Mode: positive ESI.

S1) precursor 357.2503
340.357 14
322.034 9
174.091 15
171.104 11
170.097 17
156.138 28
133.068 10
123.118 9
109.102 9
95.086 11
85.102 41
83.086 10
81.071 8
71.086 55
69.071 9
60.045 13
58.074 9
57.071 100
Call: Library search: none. Tentative formulas, best first: C17H33N4O4+ (77% of fragment height). By mass alone: 123.118 C9H15+, 109.102 C8H13+, 95.086 C7H11+, 85.102 C6H13+, 83.086 C6H11+, 81.071 C6H9+, 71.086 C5H11+, 69.071 C5H9+, 60.045 C2H6NO+, 57.071 C4H9+. tR 2005 s.

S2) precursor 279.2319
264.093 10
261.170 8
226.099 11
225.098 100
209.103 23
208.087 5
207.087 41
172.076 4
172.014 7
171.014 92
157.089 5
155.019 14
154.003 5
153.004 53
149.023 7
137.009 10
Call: Best ion formula, uncertain: C18H31O2+. Another ion of the same compound would help confirm this. Much of the strong signal is not assigned to this ion. tR 2006 s.

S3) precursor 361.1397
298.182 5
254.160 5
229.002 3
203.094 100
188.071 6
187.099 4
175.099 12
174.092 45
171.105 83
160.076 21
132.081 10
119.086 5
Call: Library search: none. Tentative formulas, best first: C18H21N2O6+ (77% of fragment height). Top candidate: [M+H]+ of C18H20N2O6. If C18H21N2O6+: peaks explained: 188.071 C11H10NO2+, 160.076 C10H10NO+, 132.081 C9H10N+, 119.086 C9H11+. tR 2006 s.

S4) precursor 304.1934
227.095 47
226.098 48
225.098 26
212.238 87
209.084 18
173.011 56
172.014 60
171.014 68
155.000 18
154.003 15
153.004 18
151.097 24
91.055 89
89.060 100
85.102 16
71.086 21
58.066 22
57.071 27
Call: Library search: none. Tentative formulas, best first: C15H30NO3S+ (40% of fragment height). By mass alone: 91.055 C7H7+, 89.060 C4H9O2+, 85.102 C6H13+, 71.086 C5H11+, 58.066 C3H8N+, 57.071 C4H9+. Often a marker: 91.055 (benzyl or tropylium), 89.060 (polyethylene glycol unit); isomers are possible. tR 2006 s.

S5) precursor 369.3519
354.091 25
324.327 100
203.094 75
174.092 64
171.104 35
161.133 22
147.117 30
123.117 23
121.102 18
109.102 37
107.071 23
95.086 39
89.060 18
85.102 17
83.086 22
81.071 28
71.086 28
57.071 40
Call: Composition C27H45+; not identified further. tR 2006 s.

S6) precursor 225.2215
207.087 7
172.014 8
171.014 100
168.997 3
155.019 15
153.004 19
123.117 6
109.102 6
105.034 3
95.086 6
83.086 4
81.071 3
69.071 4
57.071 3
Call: C15H29O+; most likely C15H28O as [M+H]+. No structure assigned. Much of the strong signal is not assigned to this ion. tR 2005 s.

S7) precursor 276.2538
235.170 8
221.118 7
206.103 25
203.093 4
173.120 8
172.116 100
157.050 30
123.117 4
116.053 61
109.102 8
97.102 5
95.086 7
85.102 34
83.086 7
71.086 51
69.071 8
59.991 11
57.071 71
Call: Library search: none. No confident formula. By mass alone: 85.102 C6H13+, 71.086 C5H11+, 69.071 C5H9+, 57.071 C4H9+. tR 2006 s.

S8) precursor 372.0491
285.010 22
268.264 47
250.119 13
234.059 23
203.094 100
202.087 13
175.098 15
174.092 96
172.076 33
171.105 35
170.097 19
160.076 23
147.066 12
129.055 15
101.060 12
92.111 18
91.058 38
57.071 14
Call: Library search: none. No confident formula. By mass alone: 101.060 C5H9O2+, 57.071 C4H9+. tR 2004 s.

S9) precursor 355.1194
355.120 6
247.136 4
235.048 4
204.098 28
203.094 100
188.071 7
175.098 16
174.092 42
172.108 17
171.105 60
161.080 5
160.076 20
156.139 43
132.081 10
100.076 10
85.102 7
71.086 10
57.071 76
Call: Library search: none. No confident formula. By mass alone: 132.081 C9H10N+, 100.076 C5H10NO+, 85.102 C6H13+, 71.086 C5H11+, 57.071 C4H9+. tR 2004 s.

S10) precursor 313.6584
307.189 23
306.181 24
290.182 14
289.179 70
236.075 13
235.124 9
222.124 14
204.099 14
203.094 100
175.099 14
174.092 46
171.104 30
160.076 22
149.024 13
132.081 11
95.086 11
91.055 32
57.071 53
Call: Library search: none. No confident formula. By mass alone: 95.086 C7H11+, 91.055 C7H7+, 57.071 C4H9+. Often a marker: 91.055 (benzyl or tropylium); isomers are possible. tR 2003 s.

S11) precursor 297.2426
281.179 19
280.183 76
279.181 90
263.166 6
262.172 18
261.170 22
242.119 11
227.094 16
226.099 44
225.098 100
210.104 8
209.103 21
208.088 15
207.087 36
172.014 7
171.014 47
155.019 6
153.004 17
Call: Best ion formula, uncertain: C18H33O3+. Much of the strong signal is not assigned to this ion. tR 2005 s.

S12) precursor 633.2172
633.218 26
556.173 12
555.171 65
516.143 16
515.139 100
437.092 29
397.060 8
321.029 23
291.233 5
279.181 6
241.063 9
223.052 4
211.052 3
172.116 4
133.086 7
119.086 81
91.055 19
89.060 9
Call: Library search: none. No confident formula. Precursor loses C6H6 to 555.171. By mass alone: 119.086 C9H11+, 91.055 C7H7+, 89.060 C4H9O2+. Often a marker: 91.055 (benzyl or tropylium); isomers are possible. tR 2003 s.

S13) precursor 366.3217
350.142 7
349.321 5
349.149 20
210.088 13
195.123 34 C8H19O5+ (loss of C11H25N)
177.113 7
167.994 9
151.096 8 C6H15O4+
133.086 46
116.053 5
109.102 6 C8H13+
107.071 10 C4H11O3+
95.086 5 C7H11+
89.060 100
85.102 14 C6H13+
71.086 19 C5H11+
69.071 4 C5H9+
57.071 24 C4H9+
Call: Tentatively 2-[2-[2-(2-undecoxyethoxy)ethoxy]ethoxy]ethanol, CCCCCCCCCCCOCCOCCOCCOCCO or a related isomer (C19H40O5, [M+NH4]+). tR 2005 s.
Possible structures for C19H40O5 [M+NH4]+ (probability): 2-[2-[2-(2-undecoxyethoxy)ethoxy]ethoxy]ethanol, CCCCCCCCCCCOCCOCCOCCOCCO (0.29); 2-[2-[2-[2-(9-methyldecoxy)ethoxy]ethoxy]ethoxy]ethanol, CC(C)CCCCCCCCOCCOCCOCCOCCO (0.04); none of these (0.67)

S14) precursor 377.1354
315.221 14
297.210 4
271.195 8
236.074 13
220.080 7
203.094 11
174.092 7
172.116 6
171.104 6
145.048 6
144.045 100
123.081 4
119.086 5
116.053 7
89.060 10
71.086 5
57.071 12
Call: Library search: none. Tentative formulas, best first: C19H25N2O2S2+ (86% of fragment height). Top candidate: [M+H]+ of C19H24N2O2S2. If C19H25N2O2S2+: fragments: 236.074 C12H14NO2S+, 220.080 C12H14NOS+, 172.116 C9H18NS+, 144.045 C9H6NO+, 123.081 C8H11O+, 119.086 C9H11+, 116.053 C5H10NS+, 71.086 C5H11+, 57.071 C4H9+. tR 2005 s.

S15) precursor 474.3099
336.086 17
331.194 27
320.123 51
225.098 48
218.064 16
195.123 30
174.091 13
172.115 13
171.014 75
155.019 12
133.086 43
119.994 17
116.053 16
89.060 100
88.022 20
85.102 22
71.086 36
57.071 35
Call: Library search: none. No confident formula. By mass alone: 133.086 C6H13O3+, 89.060 C4H9O2+, 85.102 C6H13+, 71.086 C5H11+, 57.071 C4H9+. Often a marker: 133.086 (polyethylene glycol unit), 89.060 (polyethylene glycol unit); isomers are possible. tR 2004 s.

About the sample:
Source given for the study: environmental samples
Method: amino acid targeted analysis
Material: fracking fluid
Study: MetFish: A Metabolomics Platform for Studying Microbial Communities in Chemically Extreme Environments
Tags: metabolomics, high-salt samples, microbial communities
